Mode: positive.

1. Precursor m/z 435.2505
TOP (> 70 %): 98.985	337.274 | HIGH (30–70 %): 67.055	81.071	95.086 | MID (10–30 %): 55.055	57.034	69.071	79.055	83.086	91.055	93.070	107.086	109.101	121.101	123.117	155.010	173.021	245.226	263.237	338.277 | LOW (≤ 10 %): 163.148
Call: Fragment formulas: 337.274 C21H37O3+, 98.985 H4O4P+, 81.071 C6H9+, 67.055 C5H7+. Tentatively the lipid LPA 18:2 (C21H39O7P, [M+H]+). Collision energy 27.5.

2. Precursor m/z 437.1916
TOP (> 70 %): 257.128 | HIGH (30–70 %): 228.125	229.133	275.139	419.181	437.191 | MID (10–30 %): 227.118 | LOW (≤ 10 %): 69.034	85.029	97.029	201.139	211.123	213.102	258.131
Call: Peaks explained: 275.139 C15H19N2O3+, 257.128 C15H17N2O2+. Likely formula C21H28N2O8 ([M+H]+, ion C21H29N2O8+). Collision energy 27.5.

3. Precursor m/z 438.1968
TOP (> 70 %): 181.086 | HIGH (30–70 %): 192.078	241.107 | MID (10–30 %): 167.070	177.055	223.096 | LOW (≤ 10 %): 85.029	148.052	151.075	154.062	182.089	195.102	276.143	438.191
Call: Fragments: 241.107 C12H17O5+, 223.096 C12H15O4+, 181.086 C10H13O3+, 167.070 C9H11O3+. [M+NH4]+ of C18H28O11; a weak lead is COc1cc(C(O)C(CO)OC2OC(CO)C(O)C(O)C2O)cc(OC)c1OC or something close to it. Collision energy 27.5.

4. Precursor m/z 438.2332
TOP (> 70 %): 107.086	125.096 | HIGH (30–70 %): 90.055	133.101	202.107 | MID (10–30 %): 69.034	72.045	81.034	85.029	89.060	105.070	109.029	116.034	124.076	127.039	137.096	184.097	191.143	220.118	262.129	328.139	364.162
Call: Tentative formulas, best first: C19H36NO10+ 0.84. If C19H36NO10+: main product ions: 202.107 C9H16NO4+, 133.101 C10H13+, 127.039 C6H7O3+, 125.096 C8H13O+, 109.029 C6H5O2+, 107.086 C8H11+. Collision energy 27.5.

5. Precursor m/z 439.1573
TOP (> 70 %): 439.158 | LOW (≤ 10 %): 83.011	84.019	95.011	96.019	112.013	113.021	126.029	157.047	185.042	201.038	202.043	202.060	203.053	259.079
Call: Fragment formulas: 259.079 C9H16NaO7+, 201.038 C6H10NaO6+, 185.042 C6H10NaO5+, 113.021 C3H6NaO3+, 95.011 C3H4NaO2+, 83.011 C2H4NaO2+. [M+Na]+ of C19H28O10; a weak lead is COc1cc(C=CCO)ccc1OC(CO)COC1OC(CO)C(O)C(O)C1O or something close to it. Collision energy 27.5.
Structure candidates for C19H28O10 [M+Na]+, most likely first: COc1cc(C=CCO)ccc1OC(CO)COC1OC(CO)C(O)C(O)C1O: 40% | other: 60%

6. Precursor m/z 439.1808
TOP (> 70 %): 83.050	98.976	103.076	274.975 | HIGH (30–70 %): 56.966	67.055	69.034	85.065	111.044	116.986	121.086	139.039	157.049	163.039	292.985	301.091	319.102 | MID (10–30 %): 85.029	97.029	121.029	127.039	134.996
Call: Assigned ions: 319.102 C13H19O9+, 139.039 C7H7O3+, 121.086 C5H13O3+, 103.076 C5H11O2+, 85.065 C5H9O+, 83.050 C5H7O+. Best ion formula, uncertain: C18H31O12+. Collision energy 27.5.

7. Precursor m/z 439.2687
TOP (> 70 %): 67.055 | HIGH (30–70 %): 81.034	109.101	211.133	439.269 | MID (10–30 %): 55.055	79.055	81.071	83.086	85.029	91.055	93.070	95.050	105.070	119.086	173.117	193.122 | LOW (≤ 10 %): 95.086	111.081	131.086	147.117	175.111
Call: Likely formula C24H38O7 ([M+H]+, ion C24H39O7+). Collision energy 27.5.

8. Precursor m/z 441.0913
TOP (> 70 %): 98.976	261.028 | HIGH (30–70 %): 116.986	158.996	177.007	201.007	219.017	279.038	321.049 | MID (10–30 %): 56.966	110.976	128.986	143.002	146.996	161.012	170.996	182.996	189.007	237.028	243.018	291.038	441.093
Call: Likely metal adduct ion. Collision energy 27.5.

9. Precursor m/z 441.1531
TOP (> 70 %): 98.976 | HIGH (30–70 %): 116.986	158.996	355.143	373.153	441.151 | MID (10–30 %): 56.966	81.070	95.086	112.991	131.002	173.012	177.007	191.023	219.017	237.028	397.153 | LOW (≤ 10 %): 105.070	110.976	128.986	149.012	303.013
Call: Fragments with one fitting formula: 105.070 C8H9+, 95.086 C7H11+, 81.070 C6H9+. Collision energy 27.5.

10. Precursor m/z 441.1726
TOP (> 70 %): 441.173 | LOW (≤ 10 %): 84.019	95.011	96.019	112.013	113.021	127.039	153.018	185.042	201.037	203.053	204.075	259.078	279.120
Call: Fragments: 185.042 C6H10NaO5+, 127.039 C6H7O3+, 113.021 C3H6NaO3+. [M+Na]+ of C19H30O10; a weak lead is COc1cc(CCCO)ccc1OC(CO)COC1OC(CO)C(O)C(O)C1O or something close to it. Collision energy 27.5.
Structure candidates for C19H30O10 [M+Na]+, most likely first: COc1cc(CCCO)ccc1OC(CO)COC1OC(CO)C(O)C(O)C1O: 17% | CCC(O)c1ccc(OC(CO)COC2OC(CO)C(O)C(O)C2O)c(OC)c1: 4% | other: 79%

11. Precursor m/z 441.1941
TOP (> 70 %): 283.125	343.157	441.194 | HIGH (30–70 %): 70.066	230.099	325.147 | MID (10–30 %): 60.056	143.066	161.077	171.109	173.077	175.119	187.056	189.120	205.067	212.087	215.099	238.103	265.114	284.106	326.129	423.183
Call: Precursor loses H2O to 423.183. Fragments with one fitting formula: 70.066 C4H8N+. Commonly read as 70.066 (proline immonium), though other structures fit. Collision energy 27.5.

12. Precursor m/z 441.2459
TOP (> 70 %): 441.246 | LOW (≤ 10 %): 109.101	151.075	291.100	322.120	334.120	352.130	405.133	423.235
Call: Precursor loses H2O to 423.235. Fragments with one fitting formula: 109.101 C8H13+. Collision energy 27.5.

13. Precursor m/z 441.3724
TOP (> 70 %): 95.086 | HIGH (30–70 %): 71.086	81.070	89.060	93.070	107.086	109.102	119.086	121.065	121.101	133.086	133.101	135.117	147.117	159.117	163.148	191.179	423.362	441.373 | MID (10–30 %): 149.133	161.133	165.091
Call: Peaks explained: 423.362 C30H47O+, 95.086 C7H11+. Likely formula C30H48O2 ([M+H]+, ion C30H49O2+). Likely class: Prenol lipids. Collision energy 27.5.
Structure candidates, most likely first: Soyaspongenol C, CC1(C)C=CC2(C)CCC3(C)C(=CCC4C5(C)CCC(O)C(C)(CO)C5CCC43C)C2C1 as [M+H]+: 27% | soyasapogenol B, CC1(C)CC(O)C2(C)CCC3(C)C(=CCC4C5(C)CCC(O)C(C)(CO)C5CCC43C)C2C1 as [M+H-H2O]+: 8% | CC1C(=O)CCC2C1(C)CCC1C2(C)CCC2(C)C3CC(C)(CO)CCC3(CO)CCC12C as [M+H-H2O]+: 3% | other: 62%

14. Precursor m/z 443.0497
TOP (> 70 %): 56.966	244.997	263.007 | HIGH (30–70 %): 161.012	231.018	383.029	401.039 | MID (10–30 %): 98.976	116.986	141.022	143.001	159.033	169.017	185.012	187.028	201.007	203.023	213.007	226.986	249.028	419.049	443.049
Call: Precursor loses C2H2O to 401.039, C2H4O2 to 383.029. Collision energy 27.5.

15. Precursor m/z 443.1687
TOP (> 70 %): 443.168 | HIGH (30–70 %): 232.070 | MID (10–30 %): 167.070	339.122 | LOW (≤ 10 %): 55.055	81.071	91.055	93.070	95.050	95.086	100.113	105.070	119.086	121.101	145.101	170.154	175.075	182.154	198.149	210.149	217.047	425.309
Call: Fragments with one fitting formula: 170.154 C10H20NO+, 121.101 C9H13+, 119.086 C9H11+, 95.086 C7H11+, 93.070 C7H9+. Collision energy 27.5.

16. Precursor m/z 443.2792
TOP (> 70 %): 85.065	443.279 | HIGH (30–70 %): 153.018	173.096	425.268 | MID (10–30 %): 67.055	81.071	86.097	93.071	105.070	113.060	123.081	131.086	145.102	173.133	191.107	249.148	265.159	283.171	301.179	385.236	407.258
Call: Precursor loses H2O to 425.268, 2 H2O to 407.258. Fragments with one fitting formula: 145.102 C11H13+, 113.060 C6H9O2+, 86.097 C5H12N+, 85.065 C5H9O+, 67.055 C5H7+. Commonly read as 86.097 (leucine or isoleucine immonium), though other structures fit. Collision energy 27.5.

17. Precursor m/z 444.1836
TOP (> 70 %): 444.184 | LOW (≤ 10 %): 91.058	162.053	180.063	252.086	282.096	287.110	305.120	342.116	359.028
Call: Tentative formulas, best first: C18H31NNaO10+ 0.60. The first would be C18H31NO10 as [M+Na]+. If C18H31NNaO10+: assigned ions: 305.120 C11H22NaO8+, 282.096 C11H17NNaO6+, 180.063 C7H11NNaO3+. Collision energy 27.5.

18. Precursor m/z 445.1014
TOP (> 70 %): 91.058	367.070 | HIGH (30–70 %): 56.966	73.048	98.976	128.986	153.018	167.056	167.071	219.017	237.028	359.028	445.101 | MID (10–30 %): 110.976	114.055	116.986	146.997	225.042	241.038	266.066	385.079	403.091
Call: Precursor loses C2H2O to 403.091. Fragments with one fitting formula: 114.055 C5H8NO2+. Collision energy 27.5.

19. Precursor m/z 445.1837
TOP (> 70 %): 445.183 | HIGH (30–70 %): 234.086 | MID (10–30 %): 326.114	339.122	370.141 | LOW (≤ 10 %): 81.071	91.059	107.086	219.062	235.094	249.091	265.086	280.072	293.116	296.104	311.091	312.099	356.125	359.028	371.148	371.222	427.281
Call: Fragment formulas: 339.122 C20H19O5+, 235.094 C11H16NaO4+, 107.086 C8H11+, 81.071 C6H9+. Best ion formula, uncertain: C22H30NaO8+. Collision energy 27.5.

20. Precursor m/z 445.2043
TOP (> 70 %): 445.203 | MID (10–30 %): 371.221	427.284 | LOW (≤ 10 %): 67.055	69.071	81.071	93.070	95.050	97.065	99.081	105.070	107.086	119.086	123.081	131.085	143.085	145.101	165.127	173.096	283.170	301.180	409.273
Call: Fragments with one fitting formula: 165.127 C11H17O+, 123.081 C8H11O+, 107.086 C8H11+, 81.071 C6H9+, 69.071 C5H9+. Collision energy 27.5.

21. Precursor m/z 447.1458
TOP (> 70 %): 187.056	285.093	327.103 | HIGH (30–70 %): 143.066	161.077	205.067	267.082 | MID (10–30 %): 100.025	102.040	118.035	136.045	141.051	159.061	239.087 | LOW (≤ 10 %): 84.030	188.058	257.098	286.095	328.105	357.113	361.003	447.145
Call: Precursor loses C6H10O5 to 285.093, C6H12O6 to 267.082. Collision energy 27.5.

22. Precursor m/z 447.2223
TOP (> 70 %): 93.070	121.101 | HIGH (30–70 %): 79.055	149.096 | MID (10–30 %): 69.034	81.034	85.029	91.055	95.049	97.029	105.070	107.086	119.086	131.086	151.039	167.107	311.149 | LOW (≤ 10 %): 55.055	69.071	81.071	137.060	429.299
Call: Likely formula C21H34O10 ([M+H]+, ion C21H35O10+). Likely class: Saccharolipids. Collision energy 27.5.

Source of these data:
Source given for the study: Stachyurus yunnanensis
MS platform: Q Exactive
Study: Reference metabolome of Stachyurus yunnanensis, several tissues, redundant spectra removed
